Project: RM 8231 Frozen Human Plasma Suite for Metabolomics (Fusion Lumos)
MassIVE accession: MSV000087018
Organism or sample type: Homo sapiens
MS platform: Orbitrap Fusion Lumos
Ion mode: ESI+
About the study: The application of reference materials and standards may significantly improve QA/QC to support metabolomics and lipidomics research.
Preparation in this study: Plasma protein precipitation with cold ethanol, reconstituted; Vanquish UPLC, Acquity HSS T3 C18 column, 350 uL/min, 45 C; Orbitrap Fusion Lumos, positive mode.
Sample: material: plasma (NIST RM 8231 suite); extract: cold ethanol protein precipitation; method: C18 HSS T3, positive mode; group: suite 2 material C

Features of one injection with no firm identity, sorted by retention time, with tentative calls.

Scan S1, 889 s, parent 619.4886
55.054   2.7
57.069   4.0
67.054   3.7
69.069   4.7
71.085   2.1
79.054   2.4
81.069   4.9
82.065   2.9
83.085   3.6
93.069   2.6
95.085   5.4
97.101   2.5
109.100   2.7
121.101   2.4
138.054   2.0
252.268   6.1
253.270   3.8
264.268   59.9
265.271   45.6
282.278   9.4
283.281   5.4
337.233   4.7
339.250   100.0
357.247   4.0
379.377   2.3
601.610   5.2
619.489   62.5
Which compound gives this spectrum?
Tentative composition C36H68NaO6+. A better scan would help confirm this.

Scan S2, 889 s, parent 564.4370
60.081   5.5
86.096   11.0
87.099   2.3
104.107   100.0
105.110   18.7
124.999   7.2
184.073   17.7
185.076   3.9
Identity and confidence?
C30H63NO6P+; most likely C30H62NO6P as [M+H]+. No structure assigned.
Peak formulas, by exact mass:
  184.073 = C5H15NO4P+
  124.999 = C2H6O4P+
  104.107 = C5H14NO+
  86.096 = C5H12N+
  60.081 = C3H10N+

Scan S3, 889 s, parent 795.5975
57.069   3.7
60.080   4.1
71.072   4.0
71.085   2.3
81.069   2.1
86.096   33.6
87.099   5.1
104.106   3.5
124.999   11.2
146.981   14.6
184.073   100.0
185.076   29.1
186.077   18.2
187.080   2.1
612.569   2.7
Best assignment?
Tentative composition C43H85N2NaO7P+. This ion alone may not settle the call.
Peak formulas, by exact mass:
  146.981 = C2H5NaO4P+
  86.096 = C5H12N+
  60.080 = C3H10N+

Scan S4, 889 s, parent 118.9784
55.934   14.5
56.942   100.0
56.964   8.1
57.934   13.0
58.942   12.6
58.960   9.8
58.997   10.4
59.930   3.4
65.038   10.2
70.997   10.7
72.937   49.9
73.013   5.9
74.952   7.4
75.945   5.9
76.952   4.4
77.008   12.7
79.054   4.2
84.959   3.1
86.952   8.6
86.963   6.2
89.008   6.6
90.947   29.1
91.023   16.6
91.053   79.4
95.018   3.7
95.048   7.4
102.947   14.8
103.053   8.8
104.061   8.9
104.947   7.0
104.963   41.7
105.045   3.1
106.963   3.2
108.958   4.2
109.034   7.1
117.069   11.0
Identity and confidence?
Likely iron adduct ion: FeC2H7O2+.

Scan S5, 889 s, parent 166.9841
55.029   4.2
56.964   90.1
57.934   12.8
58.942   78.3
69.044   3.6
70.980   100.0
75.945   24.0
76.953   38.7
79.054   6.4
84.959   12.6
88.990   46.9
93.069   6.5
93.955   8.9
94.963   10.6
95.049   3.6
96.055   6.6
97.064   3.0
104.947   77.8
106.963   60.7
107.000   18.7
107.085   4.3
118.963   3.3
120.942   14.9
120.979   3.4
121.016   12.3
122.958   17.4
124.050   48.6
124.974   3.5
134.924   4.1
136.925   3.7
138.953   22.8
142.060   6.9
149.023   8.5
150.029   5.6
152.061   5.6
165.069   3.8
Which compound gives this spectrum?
Likely inorganic or metal-containing ion.

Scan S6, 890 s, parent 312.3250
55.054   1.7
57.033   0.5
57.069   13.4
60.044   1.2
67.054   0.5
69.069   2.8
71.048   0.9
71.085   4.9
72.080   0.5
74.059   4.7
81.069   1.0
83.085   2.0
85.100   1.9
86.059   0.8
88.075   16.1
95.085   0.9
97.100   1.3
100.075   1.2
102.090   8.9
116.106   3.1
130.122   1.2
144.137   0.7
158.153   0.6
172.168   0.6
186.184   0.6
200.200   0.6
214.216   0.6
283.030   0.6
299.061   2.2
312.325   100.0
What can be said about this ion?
Tentatively Icosanamide, CCCCCCCCCCCCCCCCCCCC(N)=O or a related isomer (C20H41NO, [M+H]+). Class: Fatty Acyls.
Peak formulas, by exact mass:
  312.325 = precursor
  144.137 = C8H18NO+ (loss of C12H24)
  130.122 = C7H16NO+ (loss of C13H26)
  116.106 = C6H14NO+ (loss of C14H28)
  102.090 = C5H12NO+
  100.075 = C5H10NO+
  97.100 = C7H13+
  95.085 = C7H11+
  88.075 = C4H10NO+
  86.059 = C4H8NO+
  85.100 = C6H13+
  83.085 = C6H11+
  81.069 = C6H9+
  74.059 = C3H8NO+
  71.085 = C5H11+
  71.048 = C4H7O+
  69.069 = C5H9+
  60.044 = C2H6NO+
  57.069 = C4H9+
  55.054 = C4H7+
Possible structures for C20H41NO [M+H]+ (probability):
  0.35 Icosanamide, CCCCCCCCCCCCCCCCCCCC(N)=O
  0.65 other

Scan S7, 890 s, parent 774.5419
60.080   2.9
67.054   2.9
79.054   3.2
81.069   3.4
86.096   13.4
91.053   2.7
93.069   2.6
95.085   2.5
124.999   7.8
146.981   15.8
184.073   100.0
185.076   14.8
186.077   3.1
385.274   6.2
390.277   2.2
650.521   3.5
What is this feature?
C45H77NO7P+; most likely C45H76NO7P as [M+H]+. No structure assigned. Class: Glycerophospholipids.
Peak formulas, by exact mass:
  184.073 = C5H15NO4P+
  124.999 = C2H6O4P+
  86.096 = C5H12N+

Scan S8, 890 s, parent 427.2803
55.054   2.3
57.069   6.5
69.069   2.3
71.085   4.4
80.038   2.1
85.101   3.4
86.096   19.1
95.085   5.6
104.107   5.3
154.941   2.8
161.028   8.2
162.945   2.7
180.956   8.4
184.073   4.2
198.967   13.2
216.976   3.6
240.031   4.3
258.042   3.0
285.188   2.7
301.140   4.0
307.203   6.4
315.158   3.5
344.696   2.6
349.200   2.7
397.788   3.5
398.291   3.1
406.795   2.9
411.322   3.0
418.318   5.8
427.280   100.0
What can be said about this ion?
Fragments with one fitting formula: 104.107 C5H14NO+, 95.085 C7H11+, 86.096 C5H12N+, 85.101 C6H13+, 71.085 C5H11+, 69.069 C5H9+, 57.069 C4H9+, 55.054 C4H7+. Possible markers: 104.107 (choline). Formula: undetermined. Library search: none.

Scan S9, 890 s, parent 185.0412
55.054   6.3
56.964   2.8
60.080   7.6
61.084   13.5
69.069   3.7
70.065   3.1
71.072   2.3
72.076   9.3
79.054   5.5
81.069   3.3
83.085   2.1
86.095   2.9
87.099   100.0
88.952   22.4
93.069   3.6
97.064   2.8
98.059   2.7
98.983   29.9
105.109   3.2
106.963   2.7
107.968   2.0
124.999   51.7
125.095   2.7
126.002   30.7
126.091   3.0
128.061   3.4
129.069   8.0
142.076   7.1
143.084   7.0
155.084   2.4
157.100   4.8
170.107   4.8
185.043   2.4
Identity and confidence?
Tentative composition C6H10NaO5+. This spectrum alone may not be enough to confirm it. Some main peaks are unassigned, so the spectrum may be mixed.

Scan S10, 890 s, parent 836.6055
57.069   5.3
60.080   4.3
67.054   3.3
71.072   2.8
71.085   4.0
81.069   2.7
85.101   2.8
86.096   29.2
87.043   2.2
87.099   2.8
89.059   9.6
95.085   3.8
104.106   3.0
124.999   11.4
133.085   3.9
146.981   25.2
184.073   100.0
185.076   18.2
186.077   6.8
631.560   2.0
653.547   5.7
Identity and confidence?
A weak lead: PC 40:6, C48H84NO8P, [M+H]+. The selected precursor is its M+2 isotope peak.

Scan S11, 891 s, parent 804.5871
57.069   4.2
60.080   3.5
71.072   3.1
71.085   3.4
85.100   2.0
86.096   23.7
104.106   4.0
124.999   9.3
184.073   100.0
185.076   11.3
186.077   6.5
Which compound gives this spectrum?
Tentative composition C47H83NO7P+.
Peak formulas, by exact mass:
  184.073 = C5H15NO4P+
  124.999 = C2H6O4P+
  104.106 = C5H14NO+
  86.096 = C5H12N+
  57.069 = C4H9+

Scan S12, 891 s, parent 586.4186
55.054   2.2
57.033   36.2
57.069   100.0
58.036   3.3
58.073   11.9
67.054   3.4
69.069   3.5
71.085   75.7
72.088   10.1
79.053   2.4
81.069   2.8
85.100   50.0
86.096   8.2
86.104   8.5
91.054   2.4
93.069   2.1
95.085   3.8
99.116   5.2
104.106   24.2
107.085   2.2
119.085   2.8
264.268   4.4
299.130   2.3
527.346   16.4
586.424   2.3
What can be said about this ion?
A weak lead: LPC O-22:1, C30H62NO6P, [M+Na]+. A better scan would help confirm this.
Peak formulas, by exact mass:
  104.106 = C5H14NO+
  99.116 = C7H15+
  86.096 = C5H12N+
  85.100 = C6H13+
  71.085 = C5H11+
  57.069 = C4H9+
  57.033 = C3H5O+

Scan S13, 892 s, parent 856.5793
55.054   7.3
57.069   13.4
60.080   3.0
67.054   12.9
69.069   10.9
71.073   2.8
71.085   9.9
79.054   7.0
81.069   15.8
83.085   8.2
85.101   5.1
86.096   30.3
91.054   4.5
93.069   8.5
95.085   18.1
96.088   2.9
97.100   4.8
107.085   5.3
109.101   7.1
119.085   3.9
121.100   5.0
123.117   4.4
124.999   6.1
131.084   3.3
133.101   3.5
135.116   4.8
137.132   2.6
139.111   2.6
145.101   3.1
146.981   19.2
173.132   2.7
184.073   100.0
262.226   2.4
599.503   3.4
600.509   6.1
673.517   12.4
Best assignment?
Tentative composition C48H84NNaO8P+. This ion alone may not settle the call.
Peak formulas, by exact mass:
  146.981 = C2H5NaO4P+
  135.116 = C10H15+
  123.117 = C9H15+
  121.100 = C9H13+
  109.101 = C8H13+
  107.085 = C8H11+
  97.100 = C7H13+
  95.085 = C7H11+
  93.069 = C7H9+
  91.054 = C7H7+
  86.096 = C5H12N+
  85.101 = C6H13+
  83.085 = C6H11+
  81.069 = C6H9+
  79.054 = C6H7+
  71.085 = C5H11+
  69.069 = C5H9+
  67.054 = C5H7+
  57.069 = C4H9+
  55.054 = C4H7+

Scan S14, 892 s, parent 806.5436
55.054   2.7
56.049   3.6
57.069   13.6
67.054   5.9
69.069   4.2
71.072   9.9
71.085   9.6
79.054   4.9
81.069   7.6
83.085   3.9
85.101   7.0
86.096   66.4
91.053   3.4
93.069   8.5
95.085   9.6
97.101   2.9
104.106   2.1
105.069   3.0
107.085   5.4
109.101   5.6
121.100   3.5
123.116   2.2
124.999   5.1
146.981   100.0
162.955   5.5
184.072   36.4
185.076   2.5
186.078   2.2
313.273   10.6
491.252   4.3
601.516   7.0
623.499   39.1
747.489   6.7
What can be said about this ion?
Tentative composition C44H82KNO7P+. This ion alone may not settle the call.
Peak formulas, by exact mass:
  623.499 = C41H67O4+ (loss of C3H15KNO3P)
  601.516 = C39H69O4+
  162.955 = C2H5KO4P+
  109.101 = C8H13+
  107.085 = C8H11+
  95.085 = C7H11+
  93.069 = C7H9+
  86.096 = C5H12N+
  85.101 = C6H13+
  81.069 = C6H9+
  79.054 = C6H7+
  71.085 = C5H11+
  69.069 = C5H9+
  67.054 = C5H7+
  57.069 = C4H9+

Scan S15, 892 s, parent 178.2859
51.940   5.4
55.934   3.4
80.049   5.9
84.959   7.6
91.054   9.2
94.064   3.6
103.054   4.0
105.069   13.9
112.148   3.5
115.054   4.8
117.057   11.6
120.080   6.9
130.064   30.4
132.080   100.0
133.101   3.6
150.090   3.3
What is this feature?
Formula: undetermined. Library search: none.
